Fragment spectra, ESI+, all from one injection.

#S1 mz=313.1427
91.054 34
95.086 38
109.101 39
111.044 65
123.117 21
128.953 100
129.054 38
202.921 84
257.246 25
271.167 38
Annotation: Ion formula probably C19H21O4+. A better scan would help confirm this. Retention time: 0.7 min.

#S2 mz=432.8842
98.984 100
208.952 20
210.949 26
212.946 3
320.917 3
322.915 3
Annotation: Reads as inorganic or metal-containing ion. Retention time: 1.2 min.

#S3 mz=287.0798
97.005 3
111.020 2
125.000 1
128.953 1
160.976 1
177.067 100 C7H14O3P+
222.968 1
224.965 2
241.901 1
287.080 77 C9H21O6P2+ precursor
Annotation: Ion formula probably C9H21O6P2+. Retention time: 1.4 min.
Possible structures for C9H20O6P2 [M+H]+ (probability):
- CCC1(COP(C)(=O)OC)COP(C)(=O)OC1: 0.29
- not listed: 0.71

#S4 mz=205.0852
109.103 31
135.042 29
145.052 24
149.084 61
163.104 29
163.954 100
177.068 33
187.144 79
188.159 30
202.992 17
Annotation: Reads as inorganic or metal-containing ion. A better scan would help confirm this. Retention time: 1.5 min.

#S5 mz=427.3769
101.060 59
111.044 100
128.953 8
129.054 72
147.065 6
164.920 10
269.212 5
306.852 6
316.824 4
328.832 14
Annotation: Formula candidates: C26H51O4+ (50% of fragment height). Top candidate: [M+H]+ of C26H50O4. If C26H51O4+: main product ions: 147.065 C6H11O4+, 129.054 C6H9O3+, 111.044 C6H7O2+, 101.060 C5H9O2+. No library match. Retention time: 1.6 min.

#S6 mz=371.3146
101.059 50 C5H9O2+
111.044 100 C6H7O2+
128.953 35
129.054 89 C6H9O3+
147.064 19 C6H11O4+
190.151 6
195.036 10
285.008 21
286.836 16
355.070 10
Annotation: [M+H]+ of C22H42O4; best candidate, uncertain: Di(2-ethylhexyl) adipate, CCCCC(CC)COC(=O)CCCCC(=O)OCC(CC)CCCC. Class: Fatty Acyls. A better scan would help confirm this. Retention time: 1.6 min.
Possible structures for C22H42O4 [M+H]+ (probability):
- Di(2-ethylhexyl) adipate, CCCCC(CC)COC(=O)CCCCC(=O)OCC(CC)CCCC: 0.52
- Dioctyl adipate, CCCCCCCCOC(=O)CCCCC(=O)OCCCCCCCC: 0.09
- not listed: 0.39

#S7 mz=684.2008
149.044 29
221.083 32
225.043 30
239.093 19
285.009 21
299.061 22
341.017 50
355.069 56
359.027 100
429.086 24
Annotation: Reads as siloxane background ion. Retention time: 1.8 min.

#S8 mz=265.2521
95.085 13 C7H11+
97.101 14 C7H13+
109.101 12 C8H13+
111.117 6 C8H15+
121.101 8 C9H13+
135.116 12 C10H15+
149.132 6 C11H17+
163.148 6 C12H19+
247.242 17 C18H31+ loss of H2O
265.252 100 C18H33O+ precursor
Annotation: Ion formula C18H33O+; adduct and structure open. Class: Fatty Acyls. Retention time: 1.9 min.

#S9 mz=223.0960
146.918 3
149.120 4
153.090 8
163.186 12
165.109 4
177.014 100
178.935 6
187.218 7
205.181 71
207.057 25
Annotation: Ion formula probably C12H15O4+. This ion alone may not settle the call. Some main peaks are unassigned, so the spectrum may be mixed. Retention time: 2.1 min.

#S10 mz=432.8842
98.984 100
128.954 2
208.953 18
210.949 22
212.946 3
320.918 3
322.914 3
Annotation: Reads as inorganic or metal-containing ion. Retention time: 2.3 min.

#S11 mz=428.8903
98.984 100
149.045 7
167.055 2
208.952 21 C3H8Cl2O4P+
225.043 1
318.922 1
324.984 2
341.017 6
359.027 14
Annotation: [M+H]+ of C9H15Cl6O4P; probably Tris(1,3-dichloro-2-propyl) phosphate, O=P(OC(CCl)CCl)(OC(CCl)CCl)OC(CCl)CCl or a near isomer. Class: Organic phosphoric acids and derivatives. Retention time: 2.4 min.
Possible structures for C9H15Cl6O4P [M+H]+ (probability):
- Tris(1,3-dichloro-2-propyl) phosphate, O=P(OC(CCl)CCl)(OC(CCl)CCl)OC(CCl)CCl: 0.40
- not listed: 0.60

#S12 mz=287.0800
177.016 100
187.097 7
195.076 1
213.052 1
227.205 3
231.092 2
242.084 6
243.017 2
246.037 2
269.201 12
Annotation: Formula candidates: C10H15N4O4S+ (60% of fragment height). Top candidate: [M+H]+ of C10H14N4O4S. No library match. Retention time: 2.5 min.

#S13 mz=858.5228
104.911 6
110.022 7 C3H5NNaO2+
120.966 40
123.039 6
207.997 100 C3H8NNaO6P+
417.858 7
434.000 7
630.306 7
661.459 7
673.507 12
Annotation: C46H78NNaO10P+; most likely C46H78NO10P as [M+Na]+. No structure assigned. Retention time: 2.6 min.

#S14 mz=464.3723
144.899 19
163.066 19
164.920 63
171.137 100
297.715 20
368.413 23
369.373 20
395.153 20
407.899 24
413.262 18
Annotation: Ion formula C28H50NO4+; adduct and structure open. Some main peaks are unassigned, so the spectrum may be mixed. Retention time: 2.6 min.

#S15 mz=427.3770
101.060 52 C5H9O2+
111.044 100 C6H7O2+
129.054 64 C6H9O3+
147.065 7 C6H11O4+
164.921 8
269.210 5 C16H29O3+
306.851 17
328.844 3
400.844 3
401.181 3
Annotation: C26H51O4+; most likely C26H50O4 as [M+H]+. No structure assigned. Retention time: 2.7 min.
Possible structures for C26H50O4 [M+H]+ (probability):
- bis(8-methylnonyl) hexanedioate, CC(C)CCCCCCCOC(=O)CCCCC(=O)OCCCCCCCC(C)C: 0.21
- didecyl hexanedioate, CCCCCCCCCCOC(=O)CCCCC(=O)OCCCCCCCCCC: 0.08
- bis(5-methyl-2-propan-2-ylhexyl) hexanedioate, CC(C)CCC(COC(=O)CCCCC(=O)OCC(CCC(C)C)C(C)C)C(C)C: 0.03
- not listed: 0.68

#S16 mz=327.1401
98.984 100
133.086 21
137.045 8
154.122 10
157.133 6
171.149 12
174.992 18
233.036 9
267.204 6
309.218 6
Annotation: Low-mass fragments fit 133.086 C6H13O3+. No formula scored well. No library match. Retention time: 2.9 min.

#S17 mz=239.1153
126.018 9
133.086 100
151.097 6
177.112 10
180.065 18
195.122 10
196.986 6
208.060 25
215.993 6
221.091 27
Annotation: Low-mass fragments fit 133.086 C6H13O3+, 126.018 C5H4NO3+. No formula scored well. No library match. Retention time: 3.5 min.

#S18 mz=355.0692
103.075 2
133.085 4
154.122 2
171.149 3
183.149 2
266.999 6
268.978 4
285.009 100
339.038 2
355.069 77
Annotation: Reads as siloxane background ion. Retention time: 3.8 min.

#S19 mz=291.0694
137.045 88 C5H5N4O+
159.027 100 C5H4N4NaO+
273.133 2
Annotation: Ion formula probably C10H12N4NaO5+. Retention time: 4.0 min.
Possible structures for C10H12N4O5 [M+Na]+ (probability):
- Inosine, O=c1nc[nH]c2c1ncn2C1OC(CO)C(O)C1O: 0.41
- not listed: 0.59

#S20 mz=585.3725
102.091 26 C5H12NO+
184.169 6 C11H22NO+
202.107 22 C9H16NO4+
284.185 8 C15H26NO4+
302.195 8 C15H28NO5+
385.268 7 C20H37N2O5+
402.211 4 C19H32NO8+
467.347 4 C26H47N2O5+
485.356 4 C26H49N2O6+
585.373 100 C30H53N2O9+ precursor
Annotation: C30H53N2O9+; most likely C30H52N2O9 as [M+H]+. No structure assigned. Retention time: 4.1 min.

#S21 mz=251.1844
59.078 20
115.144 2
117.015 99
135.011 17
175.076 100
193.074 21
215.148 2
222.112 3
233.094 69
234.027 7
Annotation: Ion formula probably C12H27O5+. A better scan would help confirm this. Some main peaks are unassigned, so the spectrum may be mixed. Retention time: 4.2 min.

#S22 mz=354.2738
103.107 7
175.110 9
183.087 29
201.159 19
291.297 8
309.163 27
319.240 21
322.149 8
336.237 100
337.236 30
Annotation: Ion formula C19H36N3O3+; adduct and structure open. A better scan would help confirm this. Some main peaks are unassigned, so the spectrum may be mixed. Retention time: 4.2 min.

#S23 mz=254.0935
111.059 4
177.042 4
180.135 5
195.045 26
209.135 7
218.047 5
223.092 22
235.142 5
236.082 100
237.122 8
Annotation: Ion formula C13H17ClNO2+; adduct and structure open. A better scan would help confirm this. Retention time: 4.3 min.

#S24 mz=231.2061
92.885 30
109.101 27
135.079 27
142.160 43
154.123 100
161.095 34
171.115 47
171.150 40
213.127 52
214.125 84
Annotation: Ion formula probably C12H27N2O2+. A better scan would help confirm this. Retention time: 4.3 min.

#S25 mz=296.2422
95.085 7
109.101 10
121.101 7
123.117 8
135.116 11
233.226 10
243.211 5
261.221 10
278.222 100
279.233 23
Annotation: Low-mass fragments fit 123.117 C9H15+, 109.101 C8H13+, 95.085 C7H11+. No formula scored well. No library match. Retention time: 4.4 min.

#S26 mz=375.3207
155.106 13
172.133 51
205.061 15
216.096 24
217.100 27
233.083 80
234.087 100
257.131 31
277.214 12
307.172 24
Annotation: Low-mass fragments fit 155.106 C9H15O2+. No formula scored well. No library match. Retention time: 4.5 min.

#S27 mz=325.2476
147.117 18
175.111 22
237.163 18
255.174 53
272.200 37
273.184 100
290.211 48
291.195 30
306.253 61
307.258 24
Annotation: Precursor loses H2O + NH3 to 290.211. Low-mass fragments fit 147.117 C11H15+. No formula scored well. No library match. Retention time: 4.6 min.

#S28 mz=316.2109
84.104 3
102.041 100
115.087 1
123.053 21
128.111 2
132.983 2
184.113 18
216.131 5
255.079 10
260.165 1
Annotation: Ion formula C16H30NO5+; adduct and structure open. A better scan would help confirm this. Some main peaks are unassigned, so the spectrum may be mixed. Retention time: 4.6 min.

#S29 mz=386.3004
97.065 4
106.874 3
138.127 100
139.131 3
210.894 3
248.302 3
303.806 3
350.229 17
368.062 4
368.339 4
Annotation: Low-mass fragments fit 138.127 C9H16N+. Formula candidates: C20H40N3O4+ (39% of fragment height). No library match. Retention time: 4.7 min.

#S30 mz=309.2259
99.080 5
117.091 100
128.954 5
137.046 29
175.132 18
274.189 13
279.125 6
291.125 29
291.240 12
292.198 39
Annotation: Ion formula probably C15H33O6+. This spectrum alone may not be enough to confirm it. Retention time: 4.7 min.

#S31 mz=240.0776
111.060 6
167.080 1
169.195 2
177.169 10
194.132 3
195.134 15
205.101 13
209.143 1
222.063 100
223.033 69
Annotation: Ion formula C12H15ClNO2+; adduct and structure open. A better scan would help confirm this. Some main peaks are unassigned, so the spectrum may be mixed. Retention time: 4.8 min.

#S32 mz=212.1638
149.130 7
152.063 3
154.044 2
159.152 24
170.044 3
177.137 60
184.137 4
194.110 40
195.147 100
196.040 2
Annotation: Ion formula probably C12H22NO2+. Some main peaks are unassigned, so the spectrum may be mixed. Retention time: 5.0 min.

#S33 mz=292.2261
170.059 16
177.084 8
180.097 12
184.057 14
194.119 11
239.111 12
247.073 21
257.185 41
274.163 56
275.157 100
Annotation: Ion formula probably C18H30NO2+. Some main peaks are unassigned, so the spectrum may be mixed. Retention time: 5.0 min.

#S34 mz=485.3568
102.091 28 C5H12NO+
123.116 1 C9H15+
128.106 1
184.169 3 C11H22NO+ from *C1CC(C)(C)N(CCO)C(C)(C)C1
247.099 1
302.195 12 C15H28NO5+ from *OC(=O)CCC(=O)OC1CC(C)(C)N(CCO)C(C)(C)C1
360.149 1
402.167 1
424.307 1
485.357 100 C26H49N2O6+ precursor
Annotation: [M+H]+ of C26H48N2O6, probably CC1(C)CC(OC(=O)CCC(=O)OC2CC(C)(C)N(CCO)C(C)(C)C2)CC(C)(C)N1CCO. Class: Piperidines. Retention time: 5.0 min.
Possible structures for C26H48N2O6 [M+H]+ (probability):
- CC1(C)CC(OC(=O)CCC(=O)OC2CC(C)(C)N(CCO)C(C)(C)C2)CC(C)(C)N1CCO: 0.71
- CCON1C(C)(C)CC(OC(=O)CCC(=O)OC2CC(C)(C)N(OCC)C(C)(C)C2)CC1(C)C: 0.04
- not listed: 0.25

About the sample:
Organism: Mus musculus
Acquired on: LTQ Orbitrap Velos
Preparation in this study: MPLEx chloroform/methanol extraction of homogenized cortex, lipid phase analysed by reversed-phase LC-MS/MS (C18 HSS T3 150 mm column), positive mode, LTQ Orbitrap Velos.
Material: brain cortex
Treatment: West Nile virus E218A mutant
Extract: MPLEx chloroform/methanol, lipid phase
Method: LC-MS/MS lipidomics, positive mode, C18 150 mm
Strain: C57BL/6J
Time: 6 days
Data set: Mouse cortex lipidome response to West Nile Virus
